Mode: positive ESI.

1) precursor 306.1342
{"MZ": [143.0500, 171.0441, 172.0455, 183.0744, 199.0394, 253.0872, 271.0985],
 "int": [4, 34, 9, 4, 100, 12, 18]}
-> C16H20NO5+; most likely C16H16O5 as [M+NH4]+. No structure assigned. Much of the strong signal is not assigned to this ion. It comes off at 152 s.

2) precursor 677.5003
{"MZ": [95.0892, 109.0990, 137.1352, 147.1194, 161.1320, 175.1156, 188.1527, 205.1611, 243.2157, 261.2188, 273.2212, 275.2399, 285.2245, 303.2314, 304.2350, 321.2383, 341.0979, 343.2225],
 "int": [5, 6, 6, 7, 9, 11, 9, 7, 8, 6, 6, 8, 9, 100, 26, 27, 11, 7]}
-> Best ion formula, uncertain: C40H69O8+. This ion alone may not settle the call. Confidence 0.64. It comes off at 210 s.
Annotated peaks: m/z 303.2314 C20H31O2+; m/z 285.2245 C20H29O+; m/z 275.2399 C19H31O+; m/z 273.2212 C19H29O+; m/z 261.2188 C18H29O+; m/z 205.1611 C14H21O+; m/z 161.1320 C12H17+

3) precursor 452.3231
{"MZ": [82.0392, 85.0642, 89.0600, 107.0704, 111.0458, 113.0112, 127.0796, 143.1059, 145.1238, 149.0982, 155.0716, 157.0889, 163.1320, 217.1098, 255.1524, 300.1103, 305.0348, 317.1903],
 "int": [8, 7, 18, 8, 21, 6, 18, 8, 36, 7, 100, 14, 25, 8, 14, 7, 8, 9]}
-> Likely Bis[2-(2-butoxyethoxy)ethyl] hexandioate, CCCCOCCOCCOC(=O)CCCCC(=O)OCCOCCOCCCC or a close isomer (C22H42O8, [M+NH4]+). Confidence 0.75. It comes off at 236 s.
Structure candidates for C22H42O8 [M+NH4]+, most likely first: Bis[2-(2-butoxyethoxy)ethyl] hexandioate, CCCCOCCOCCOC(=O)CCCCC(=O)OCCOCCOCCCC (43%); CCCCCCCCCCCC(=O)OCC(O)C1OCC(OCCO)C1OCCO (14%); something else (43%)
Annotated peaks: m/z 163.1320 C8H19O3+; m/z 155.0716 C8H11O3+; m/z 145.1238 C8H17O2+; m/z 143.1059 C8H15O2+; m/z 111.0458 C6H7O2+; m/z 107.0704 C4H11O3+; m/z 89.0600 C4H9O2+; m/z 85.0642 C5H9O+

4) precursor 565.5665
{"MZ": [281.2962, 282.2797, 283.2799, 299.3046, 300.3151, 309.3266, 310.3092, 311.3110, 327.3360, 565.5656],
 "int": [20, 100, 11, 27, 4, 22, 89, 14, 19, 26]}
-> Likely N-[2-(hexadecanoylamino)ethyl]octadecanamide, CCCCCCCCCCCCCCCCCC(=O)NCCNC(=O)CCCCCCCCCCCCCCC or a close isomer (C36H72N2O2, [M+H]+). Class: Fatty Acyls. Confidence 0.73. It comes off at 327 s.
Structure candidates for C36H72N2O2 [M+H]+, most likely first: N-[2-(hexadecanoylamino)ethyl]octadecanamide, CCCCCCCCCCCCCCCCCC(=O)NCCNC(=O)CCCCCCCCCCCCCCC (73%); something else (27%)
Annotated peaks: m/z 565.5656 C36H73N2O2+ precursor; m/z 327.3360 C20H43N2O+; m/z 310.3092 C20H40NO+; m/z 309.3266 C20H41N2+; m/z 299.3046 C18H39N2O+; m/z 282.2797 C18H36NO+; m/z 281.2962 C18H37N2+

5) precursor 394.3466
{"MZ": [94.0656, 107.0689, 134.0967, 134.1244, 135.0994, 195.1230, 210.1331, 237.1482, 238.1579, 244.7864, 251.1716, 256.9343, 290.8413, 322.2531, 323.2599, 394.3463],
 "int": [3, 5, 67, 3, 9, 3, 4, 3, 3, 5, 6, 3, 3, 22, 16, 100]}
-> Tentatively DODPA, CC(C)(C)CC(C)(C)c1ccc(Nc2ccc(C(C)(C)CC(C)(C)C)cc2)cc1 (C28H43N, [M+H]+). Class: Benzene and substituted derivatives. This scan alone may not settle the call. Confidence 0.52. It comes off at 343 s.
Structure candidates for C28H43N [M+H]+, most likely first: DODPA, CC(C)(C)CC(C)(C)c1ccc(Nc2ccc(C(C)(C)CC(C)(C)C)cc2)cc1 (52%); CCC(C)(C)C(C)(C)c1ccc(Nc2ccc(C(C)(C)C(C)(C)CC)cc2)cc1 (4%); CCCCCC(C)(C)c1ccc(Nc2ccc(C(C)(C)CCCCC)cc2)cc1 (3%); something else (41%)
Annotated peaks: m/z 394.3463 C28H44N+ precursor; m/z 322.2531 C23H32N+ (C5H12 lost); m/z 238.1579 C17H20N+; m/z 134.0967 C9H12N+; m/z 94.0656 C6H8N+

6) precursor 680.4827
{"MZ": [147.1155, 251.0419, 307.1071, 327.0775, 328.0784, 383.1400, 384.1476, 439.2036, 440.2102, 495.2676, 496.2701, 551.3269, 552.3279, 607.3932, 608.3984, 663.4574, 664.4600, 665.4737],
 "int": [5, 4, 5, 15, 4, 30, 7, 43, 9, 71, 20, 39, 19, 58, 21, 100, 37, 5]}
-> Likely Tris(2,4-di-tert-butylphenyl)phosphate, CC(C)(C)c1ccc(OP(=O)(Oc2ccc(C(C)(C)C)cc2C(C)(C)C)Oc2ccc(C(C)(C)C)cc2C(C)(C)C)c(C(C)(C)C)c1 (C42H63O4P, [M+NH4]+). Class: Organic phosphoric acids and derivatives. Confidence 0.84. It comes off at 415 s.
Structure candidates for C42H63O4P [M+NH4]+, most likely first: Tris(2,4-di-tert-butylphenyl)phosphate, CC(C)(C)c1ccc(OP(=O)(Oc2ccc(C(C)(C)C)cc2C(C)(C)C)Oc2ccc(C(C)(C)C)cc2C(C)(C)C)c(C(C)(C)C)c1 (84%); something else (16%)
Annotated peaks: m/z 663.4574 C42H64O4P+ (NH3 lost); m/z 607.3932 C38H56O4P+ (C4H11N lost); m/z 551.3269 C34H48O4P+; m/z 495.2676 C30H40O4P+; m/z 439.2036 C26H32O4P+; m/z 383.1400 C22H24O4P+; m/z 307.1071 C16H20O4P+; m/z 147.1155 C11H15+

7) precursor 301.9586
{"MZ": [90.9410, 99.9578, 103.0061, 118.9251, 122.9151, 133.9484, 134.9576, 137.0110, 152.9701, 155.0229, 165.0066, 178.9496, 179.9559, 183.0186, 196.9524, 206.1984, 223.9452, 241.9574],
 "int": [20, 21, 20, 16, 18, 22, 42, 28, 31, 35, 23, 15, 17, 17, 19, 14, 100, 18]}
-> Likely inorganic or metal-containing ion. This scan alone may not settle the call. Confidence 0.74. It comes off at 479 s.

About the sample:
Mass spectrometer: Maxis II HD Bruker q-TOF
Sample metadata: run type: standard
Study: NIH NGC Natural Products 2406 Standards analyzed by untargeted LC-MS/MS in positive ionization mode - part 1
